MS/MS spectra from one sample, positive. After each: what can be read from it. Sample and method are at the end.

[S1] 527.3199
{153.1223, 0.03};{158.9985, 0.03};{169.0504, 0.03} = C8H9O4+;{182.9970, 0.03};{184.0937, 0.04};{185.0125, 0.05};{187.0643, 0.06};{211.1308, 0.39};{260.1616, 0.05};{263.1174, 0.04};{269.1166, 0.03};{301.2271, 0.04};{305.1226, 0.06};{316.2282, 0.03};{329.1255, 0.05};{357.1913, 0.52};{358.1950, 0.07};{371.1741, 0.04};{381.2599, 0.59} = C20H38NaO5+;{382.2646, 0.08};{393.1777, 0.04};{527.3201, 1.00} = precursor
Interpretation: Likely Rha-C10-C10, CCCCCCCC(CC(=O)O)OC(=O)CC(CCCCCCC)OC1OC(C)C(O)C(O)C1O or a close isomer (C26H48O9, [M+Na]+). Retention time: 5.0 min.
Candidates for C26H48O9 [M+Na]+, with the chance of each: Rha-C10-C10, CCCCCCCC(CC(=O)O)OC(=O)CC(CCCCCCC)OC1OC(C)C(O)C(O)C1O, p=76% | something else, p=24%

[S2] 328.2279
{158.0577, 0.11};{159.0663, 0.52};{160.0749, 0.17} = C10H10NO+;{162.0534, 0.22} = C9H8NO2+;{172.0750, 0.91} = C11H10NO+;{173.0827, 0.19};{174.0592, 0.05};{175.0598, 0.25};{183.0689, 0.10};{184.0760, 0.17} = C12H10NO+;{186.0883, 0.14};{191.0246, 0.06};{198.0925, 0.09} = C13H12NO+;{200.1043, 0.08};{202.0882, 0.08} = C12H12NO2+;{214.1158, 0.07};{230.1153, 0.11} = C14H16NO2+;{244.1312, 0.06} = C15H18NO2+;{310.2165, 0.15} = C21H28NO+;{325.2370, 0.07};{326.2492, 1.00};{328.2304, 0.54} = precursor
Interpretation: Ion C21H30NO2+, likely [M+H]+ of C21H29NO2; structure open. Retention time: 5.0 min.
Candidates for C21H29NO2 [M+H]+, with the chance of each: 1-hydroxy-3-methyl-2-[(E)-undec-2-enyl]quinolin-4-one, CCCCCCCCC=CCc1c(C)c(=O)c2ccccc2n1O, p=12% | CCCCCCC=CCCCCc1cc(O)c2ccccc2[n+]1[O-] (in silico), p=10% | something else, p=78%

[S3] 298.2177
{145.0529, 0.02};{158.0631, 0.03};{159.0670, 0.37};{160.0698, 0.05};{172.0751, 0.41} = C11H10NO+;{173.0821, 0.13};{184.0773, 0.07} = C12H10NO+;{185.0849, 0.05};{186.0901, 0.07} = C12H12NO+;{198.0923, 0.04} = C13H12NO+;{199.0977, 0.03};{224.1113, 0.02};{296.2046, 0.06};{298.2181, 1.00} = precursor
Interpretation: Ion formula probably C20H28NO+. This scan alone may not settle the call. Retention time: 4.4 min.

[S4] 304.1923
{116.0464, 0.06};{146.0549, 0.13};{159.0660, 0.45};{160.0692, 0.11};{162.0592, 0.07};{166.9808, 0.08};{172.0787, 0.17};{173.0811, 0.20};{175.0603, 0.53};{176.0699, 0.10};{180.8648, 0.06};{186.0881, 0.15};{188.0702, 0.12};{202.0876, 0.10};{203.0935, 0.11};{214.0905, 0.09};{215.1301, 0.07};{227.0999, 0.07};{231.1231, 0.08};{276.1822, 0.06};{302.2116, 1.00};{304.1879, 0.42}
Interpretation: Ion formula C18H26NO3+; adduct and structure open. Some main peaks are unassigned, so the spectrum may be mixed. Retention time: 4.7 min.

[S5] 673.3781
{81.0674, 0.10};{129.0590, 0.10};{169.0381, 0.08};{182.9970, 0.07};{211.1252, 0.11};{256.0552, 0.07};{271.0687, 0.08} = C8H15O10+;{309.1440, 0.07};{315.1069, 0.60};{316.1085, 0.20};{335.1311, 0.07};{357.1140, 0.07};{357.1983, 0.12};{381.2637, 0.93};{382.2643, 0.19};{383.2525, 0.09};{503.2509, 0.54};{504.2488, 0.12};{506.3247, 0.09};{527.3138, 0.28} = C26H48NaO9+;{537.2083, 0.07};{673.3781, 1.00} = precursor
Interpretation: Ion formula probably C32H58NaO13+. Retention time: 4.9 min.
Candidates for C32H58O13 [M+Na]+, with the chance of each: Rha-Rha-C10-C10, CCCCCCCC(CC(=O)O)OC(=O)CC(CCCCCCC)OC1OC(C)C(O)C(O)C1OC1OC(C)C(O)C(O)C1O, p=38% | CCCCCCCC(CC(=O)O)OC(=O)CC(CCCCCCC)OC1OC(C)C(O)C(OC2OC(C)C(O)C(O)C2O)C1O, p=11% | CCCCCC(C)C(CC(=O)O)OC(=O)CC(OC1OC(C)C(O)C(O)C1OC1OC(C)C(O)C(O)C1O)C(C)CCCCC, p=7% | something else, p=44%

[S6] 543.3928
{270.1857, 0.70} = C18H24NO+;{271.1880, 0.18};{272.2017, 1.00} = C18H26NO+;{273.2040, 0.24}
Interpretation: Ion formula probably C36H51N2O2+. Retention time: 4.4 min.

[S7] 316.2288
{146.0596, 0.04} = C9H8NO+;{147.0646, 0.01};{158.0611, 0.04} = C10H8NO+;{159.0672, 0.24};{160.0724, 0.03};{162.0548, 0.08} = C9H8NO2+;{172.0739, 0.06} = C11H10NO+;{173.0828, 0.03};{174.0582, 0.02};{175.0616, 0.14};{176.0672, 0.02};{186.0878, 0.11};{187.0892, 0.01};{188.0690, 0.09} = C11H10NO2+;{189.0720, 0.03};{200.1006, 0.02};{298.2161, 0.03} = C20H28NO+;{314.2128, 0.33};{316.2294, 1.00} = precursor
Interpretation: Ion C20H30NO2+, likely [M+H]+ of C20H29NO2; structure open. Retention time: 5.0 min.
Candidates for C20H29NO2 [M+H]+, with the chance of each: 1-hydroxy-2-undecylquinolin-4-one, CCCCCCCCCCCc1cc(=O)c2ccccc2n1O, p=46% | 3-hydroxy-2-undecyl-1H-quinolin-4-one, CCCCCCCCCCCc1[nH]c2ccccc2c(=O)c1O, p=6% | 2-decyl-1-hydroxy-3-methylquinolin-4-one, CCCCCCCCCCc1c(C)c(=O)c2ccccc2n1O, p=4% | something else, p=44%

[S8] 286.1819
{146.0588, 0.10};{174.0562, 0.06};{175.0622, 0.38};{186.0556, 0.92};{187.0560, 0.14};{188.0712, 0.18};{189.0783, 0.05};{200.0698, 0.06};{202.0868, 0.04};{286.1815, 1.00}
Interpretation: Likely calcium adduct ion: CaC17H28N+. Retention time: 5.0 min.

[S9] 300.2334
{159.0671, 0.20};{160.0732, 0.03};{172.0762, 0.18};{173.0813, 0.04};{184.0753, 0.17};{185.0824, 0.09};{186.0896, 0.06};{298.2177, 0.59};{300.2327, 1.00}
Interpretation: Ion formula C20H30NO+; adduct and structure open. Retention time: 4.9 min.

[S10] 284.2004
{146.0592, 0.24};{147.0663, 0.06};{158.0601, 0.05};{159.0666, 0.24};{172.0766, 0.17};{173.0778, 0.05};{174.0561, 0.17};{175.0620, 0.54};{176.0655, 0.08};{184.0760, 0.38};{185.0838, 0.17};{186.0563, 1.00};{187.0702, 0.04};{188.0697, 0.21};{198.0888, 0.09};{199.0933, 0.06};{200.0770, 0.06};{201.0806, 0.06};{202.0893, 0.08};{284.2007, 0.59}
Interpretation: Likely calcium adduct ion: CaC13H30N3O+. Retention time: 4.6 min.

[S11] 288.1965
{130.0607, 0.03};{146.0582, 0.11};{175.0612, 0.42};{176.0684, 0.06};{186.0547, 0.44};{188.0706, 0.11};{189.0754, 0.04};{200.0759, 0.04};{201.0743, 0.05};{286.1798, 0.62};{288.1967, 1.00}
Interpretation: Ion formula C18H26NO2+; adduct and structure open. Retention time: 5.1 min.

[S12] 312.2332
{146.0591, 0.06} = C9H8NO+;{158.0609, 0.02} = C10H8NO+;{159.0670, 0.39};{160.0729, 0.08};{172.0758, 0.34} = C11H10NO+;{173.0814, 0.08};{174.0554, 0.03};{175.0627, 0.11};{183.0676, 0.03};{184.0731, 0.05};{185.0811, 0.05};{186.0876, 0.05};{188.0698, 0.09};{189.0759, 0.02};{198.0891, 0.04} = C13H12NO+;{199.0994, 0.02};{200.1032, 0.05};{202.0882, 0.02};{212.1073, 0.03} = C14H14NO+;{214.1272, 0.02};{310.2192, 0.10};{312.2328, 1.00} = precursor
Interpretation: Ion C21H30NO+, likely [M+H]+ of C21H29NO; structure open. Class: Quinolines and derivatives. This scan alone may not settle the call. Retention time: 5.0 min.
Candidates for C21H29NO [M+H]+, with the chance of each: 2-(3'-(2'-hexylcyclopropyl)propyl)-4-hydroxyquinoline, CCCCCCC1CC1CCCc1cc(=O)c2ccccc2[nH]1, p=8% | CCCCCCCCCC=CCc1cc(=O)c2ccccc2[nH]1 (in silico), p=7% | something else, p=85%

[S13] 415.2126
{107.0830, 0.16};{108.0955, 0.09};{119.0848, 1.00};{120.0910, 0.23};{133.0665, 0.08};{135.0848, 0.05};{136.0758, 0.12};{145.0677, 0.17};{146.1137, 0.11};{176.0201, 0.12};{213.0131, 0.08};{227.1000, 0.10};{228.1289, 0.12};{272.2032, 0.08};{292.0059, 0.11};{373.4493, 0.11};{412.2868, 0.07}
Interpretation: Ion formula probably C24H31O6+. Some main peaks are unassigned, so the spectrum may be mixed. Retention time: 4.4 min.

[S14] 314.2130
{85.0285, 0.04} = C4H5O2+;{146.0598, 0.09} = C9H8NO+;{147.0636, 0.10};{159.0667, 0.18};{162.0588, 0.05};{172.0765, 0.09} = C11H10NO+;{173.0846, 0.04};{174.0577, 0.09};{175.0640, 0.40};{176.0678, 0.09};{186.0601, 0.09};{188.0721, 0.27} = C11H10NO2+;{189.0703, 0.07};{200.0787, 0.04};{209.0807, 0.06};{214.0869, 0.04} = C13H12NO2+;{227.0951, 0.08};{228.1014, 0.06} = C14H14NO2+;{245.1071, 0.07};{263.1173, 0.04};{312.2114, 0.08};{314.2138, 1.00}
Interpretation: Ion C20H28NO2+, likely [M+H]+ of C20H27NO2; structure open. Retention time: 5.1 min.
Candidates for C20H27NO2 [M+H]+, with the chance of each: 1-hydroxy-2-[(Z)-undec-4-enyl]quinolin-4-one, CCCCCCC=CCCCc1cc(=O)c2ccccc2n1O, p=21% | CCCCCCC=CCCCc1[nH]c2ccccc2c(=O)c1O (in silico), p=3% | something else, p=76%

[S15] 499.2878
{85.0286, 0.05} = C4H5O2+;{135.1187, 0.05} = C10H15+;{158.9988, 0.05};{183.0999, 0.36};{187.0610, 0.19} = C8H11O5+;{211.1273, 0.15};{245.1087, 0.06};{271.0859, 0.06};{277.2220, 0.06};{289.0948, 0.05} = C12H17O8+;{301.0949, 0.05};{321.1155, 0.06};{329.1563, 0.54};{330.1614, 0.18};{353.2316, 0.79};{354.2388, 0.13};{357.1889, 0.13};{358.1996, 0.06};{405.1873, 0.05};{439.1931, 0.05};{440.1554, 0.08};{499.2906, 1.00} = precursor
Interpretation: Ion formula probably C24H44NaO9+. Retention time: 4.8 min.
Candidates for C24H44O9 [M+Na]+, with the chance of each: CCCCCCCC(CC(=O)O)OC(=O)CC(CCCCC)OC1OC(C)C(O)C(O)C1O, p=9% | CCCCCCCCCCCC(CC(=O)OC(C)CC(=O)O)OC1OC(C)C(O)C(O)C1O, p=5% | something else, p=86%

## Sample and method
Sample origin: Pseudomonas aeruginosa
Mass spectrometer: microTOF LC
Strain: PA14
Genotype: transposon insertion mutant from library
Extract: ethyl acetate/methanol
Project: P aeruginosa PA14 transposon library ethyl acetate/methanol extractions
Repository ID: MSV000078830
